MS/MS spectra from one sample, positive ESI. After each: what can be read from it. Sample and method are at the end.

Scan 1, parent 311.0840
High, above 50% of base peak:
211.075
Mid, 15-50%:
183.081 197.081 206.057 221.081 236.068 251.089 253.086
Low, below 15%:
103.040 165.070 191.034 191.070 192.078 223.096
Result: Small ions: 103.040 C4H7O3+. Retention 2.3 min.

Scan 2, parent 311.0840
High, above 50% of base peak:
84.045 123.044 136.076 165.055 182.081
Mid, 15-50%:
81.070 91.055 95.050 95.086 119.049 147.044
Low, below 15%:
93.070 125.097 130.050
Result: Reads as calcium adduct ion (CaC10H23O6S+). A better scan would help confirm this. Confidence 0.67. Retention 0.4 min.

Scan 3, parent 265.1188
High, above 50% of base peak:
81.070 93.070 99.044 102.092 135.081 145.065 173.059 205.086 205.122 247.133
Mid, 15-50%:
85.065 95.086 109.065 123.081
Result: Likely Phenylacetylglutamine, NC(=O)CCC(NC(=O)Cc1ccccc1)C(=O)O (C13H16N2O4, [M+H]+). Likely class: Carboxylic acids and derivatives. A better scan would help confirm this. Confidence 0.72. Retention 2.3 min.
Peaks: 81.070 = C6H9+ (C7H8N2O4 lost) | 85.065 = C5H9O+ (C8H8N2O3 lost) | 93.070 = C7H9+ (C6H8N2O4 lost) | 95.086 = C7H11+ (C6H6N2O4 lost) | 99.044 = C5H7O2+ (C8H10N2O2 lost) | 102.092 = C5H12NO+ (C8H5NO3 lost) | 109.065 = C7H9O+ (C6H8N2O3 lost) | 123.081 = C8H11O+ (C5H6N2O3 lost) | 135.081 = C9H11O+ (C4H6N2O3 lost) | 145.065 = C10H9O+ (C3H8N2O3 lost) | 173.059 = C11H9O2+ (C2H8N2O2 lost) | 205.086 = C12H13O3+ (CH4N2O lost)
Structure candidates for C13H16N2O4 [M+H]+, most likely first: Phenylacetylglutamine, NC(=O)CCC(NC(=O)Cc1ccccc1)C(=O)O (72%) | not listed (28%)

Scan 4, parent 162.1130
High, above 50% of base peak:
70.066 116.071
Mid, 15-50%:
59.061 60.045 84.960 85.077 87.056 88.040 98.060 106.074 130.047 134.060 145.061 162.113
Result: Ion formula C7H16NO3+; adduct and structure open. Retention 1.3 min.

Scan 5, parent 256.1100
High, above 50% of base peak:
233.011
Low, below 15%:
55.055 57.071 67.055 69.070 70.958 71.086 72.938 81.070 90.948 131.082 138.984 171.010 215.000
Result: Reads as iron adduct ion (FeC10H25O2Na+). Confidence 0.59. Retention 1.6 min.

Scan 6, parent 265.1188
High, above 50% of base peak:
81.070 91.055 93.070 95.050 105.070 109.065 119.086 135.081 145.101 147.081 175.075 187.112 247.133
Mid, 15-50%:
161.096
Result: Likely Phenylacetylglutamine, NC(=O)CCC(NC(=O)Cc1ccccc1)C(=O)O (C13H16N2O4, [M+H]+). A better scan would help confirm this. Confidence 0.75. Retention 1.4 min.
Peaks: 81.070 = C6H9+ (C7H8N2O4 lost) | 91.055 = C7H7+ benzyl/tropylium | 93.070 = C7H9+ (C6H8N2O4 lost) | 95.050 = C6H7O+ (C7H10N2O3 lost) | 105.070 = C8H9+ (C5H8N2O4 lost) | 109.065 = C7H9O+ (C6H8N2O3 lost) | 119.086 = C9H11+ (C4H6N2O4 lost) | 135.081 = C9H11O+ (C4H6N2O3 lost) | 145.101 = C11H13+ (C2H4N2O4 lost) | 147.081 = C10H11O+ (C3H6N2O3 lost) | 161.096 = C11H13O+ (C2H4N2O3 lost) | 175.075 = C11H11O2+ (C2H6N2O2 lost)
Structure candidates for C13H16N2O4 [M+H]+, most likely first: Phenylacetylglutamine, NC(=O)CCC(NC(=O)Cc1ccccc1)C(=O)O (75%) | not listed (25%)

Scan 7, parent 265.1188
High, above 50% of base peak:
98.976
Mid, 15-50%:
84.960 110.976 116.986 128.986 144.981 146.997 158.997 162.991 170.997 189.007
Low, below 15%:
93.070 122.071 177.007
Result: Reads as calcium adduct ion (CaC7H21N4O4+). Confidence 0.87. Retention 0.4 min.

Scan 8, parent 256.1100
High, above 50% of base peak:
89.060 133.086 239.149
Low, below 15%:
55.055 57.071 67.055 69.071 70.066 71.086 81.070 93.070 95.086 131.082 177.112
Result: Reads as iron adduct ion (FeC10H25O2Na+). A better scan would help confirm this. Confidence 0.77. Retention 0.7 min.

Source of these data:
Source given for the study: chemicals
Mass spectrometer: Q Exactive Plus
Preparation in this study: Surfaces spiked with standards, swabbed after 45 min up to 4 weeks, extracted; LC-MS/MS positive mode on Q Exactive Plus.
Setting: Metal surface
Material: cyclobenzaprine
Time: 10080 min
Dose: 0.00001 uM
Project: Swabbing Project Massive Documents data
